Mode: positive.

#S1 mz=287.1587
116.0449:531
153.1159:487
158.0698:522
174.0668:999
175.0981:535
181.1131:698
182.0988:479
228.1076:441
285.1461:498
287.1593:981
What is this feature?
Formula: undetermined. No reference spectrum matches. Retention time: 2.4 min.

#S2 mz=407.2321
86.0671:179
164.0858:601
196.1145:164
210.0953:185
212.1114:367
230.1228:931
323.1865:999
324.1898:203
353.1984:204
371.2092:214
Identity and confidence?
Precursor loses 2 H2O to 371.2092, 3 H2O to 353.1984. Formula: undetermined. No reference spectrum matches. Retention time: 2.5 min.

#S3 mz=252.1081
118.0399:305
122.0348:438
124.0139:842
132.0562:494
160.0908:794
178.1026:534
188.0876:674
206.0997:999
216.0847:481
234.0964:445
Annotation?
Precursor loses H2O to 234.0964. By mass alone: 122.0348 C5H4N3O+, 118.0399 C6H4N3+. Formula: undetermined. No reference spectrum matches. Retention time: 2.5 min.

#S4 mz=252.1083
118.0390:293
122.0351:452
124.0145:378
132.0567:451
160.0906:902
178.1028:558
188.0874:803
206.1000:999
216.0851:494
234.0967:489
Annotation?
Precursor loses H2O to 234.0967. Formula: undetermined. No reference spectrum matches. Retention time: 2.5 min.

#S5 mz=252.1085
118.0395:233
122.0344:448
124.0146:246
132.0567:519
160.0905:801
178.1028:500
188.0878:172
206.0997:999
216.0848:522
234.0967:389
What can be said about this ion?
Precursor loses H2O to 234.0967. By mass alone: 122.0344 C5H4N3O+, 118.0395 C6H4N3+. Formula: undetermined. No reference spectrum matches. Retention time: 2.5 min.

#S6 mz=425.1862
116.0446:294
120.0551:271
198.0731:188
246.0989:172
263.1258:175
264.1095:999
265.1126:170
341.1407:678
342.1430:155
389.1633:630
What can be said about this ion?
Precursor loses 2 H2O to 389.1633. By mass alone: 120.0551 C6H6N3+. Formula: undetermined. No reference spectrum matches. Retention time: 2.5 min.

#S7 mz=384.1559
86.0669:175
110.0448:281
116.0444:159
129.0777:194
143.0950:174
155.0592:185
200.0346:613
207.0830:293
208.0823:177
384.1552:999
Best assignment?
Formula: undetermined. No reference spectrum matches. Retention time: 2.5 min.

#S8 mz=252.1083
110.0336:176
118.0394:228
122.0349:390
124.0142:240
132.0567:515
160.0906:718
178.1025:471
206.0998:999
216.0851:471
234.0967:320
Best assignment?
Precursor loses H2O to 234.0967. By mass alone: 122.0349 C5H4N3O+, 118.0394 C6H4N3+. Formula: undetermined. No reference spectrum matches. Retention time: 2.5 min.

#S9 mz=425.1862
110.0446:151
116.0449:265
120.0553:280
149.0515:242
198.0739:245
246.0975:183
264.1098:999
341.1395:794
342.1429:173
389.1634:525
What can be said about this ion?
Precursor loses 2 H2O to 389.1634. By mass alone: 120.0553 C6H6N3+. Formula: undetermined. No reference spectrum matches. Retention time: 2.5 min.

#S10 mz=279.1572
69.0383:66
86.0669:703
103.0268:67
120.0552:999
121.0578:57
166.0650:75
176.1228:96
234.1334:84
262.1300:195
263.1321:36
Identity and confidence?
Precursor loses NH3 to 262.1300. By mass alone: 120.0552 C6H6N3+. Formula: undetermined. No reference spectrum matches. Retention time: 2.6 min.

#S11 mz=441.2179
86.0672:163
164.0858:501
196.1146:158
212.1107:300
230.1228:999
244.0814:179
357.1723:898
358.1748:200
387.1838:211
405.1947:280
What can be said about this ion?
Precursor loses 2 H2O to 405.1947, 3 H2O to 387.1838. Formula: undetermined. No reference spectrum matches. Retention time: 2.6 min.

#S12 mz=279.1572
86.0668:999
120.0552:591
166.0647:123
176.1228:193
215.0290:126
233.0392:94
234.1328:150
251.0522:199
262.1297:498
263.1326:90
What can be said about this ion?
Precursor loses NH3 to 262.1297. By mass alone: 120.0552 C6H6N3+. Formula: undetermined. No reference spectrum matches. Retention time: 2.6 min.

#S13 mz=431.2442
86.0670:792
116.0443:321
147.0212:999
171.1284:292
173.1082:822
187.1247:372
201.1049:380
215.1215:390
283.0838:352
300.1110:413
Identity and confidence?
Formula: undetermined. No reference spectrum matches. Retention time: 2.7 min.

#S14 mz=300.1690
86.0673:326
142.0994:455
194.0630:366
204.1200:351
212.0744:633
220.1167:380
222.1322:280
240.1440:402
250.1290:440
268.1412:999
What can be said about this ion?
Precursor loses CH4O to 268.1412. Formula: undetermined. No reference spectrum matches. Retention time: 2.7 min.

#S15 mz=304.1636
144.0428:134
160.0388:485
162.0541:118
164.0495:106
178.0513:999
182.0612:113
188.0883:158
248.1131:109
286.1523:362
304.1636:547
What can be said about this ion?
Precursor loses H2O to 286.1523. Formula: undetermined. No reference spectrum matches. Retention time: 2.8 min.

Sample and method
Source: Cortinarius athabascus
Instrument: impact HD
Run details: setting: wild collected, mushroom festival, rural; extract: methanol; material: mushroom fruiting body tissue
Title: Mount Pisgah Mushrooms 2019 Samples
Accession: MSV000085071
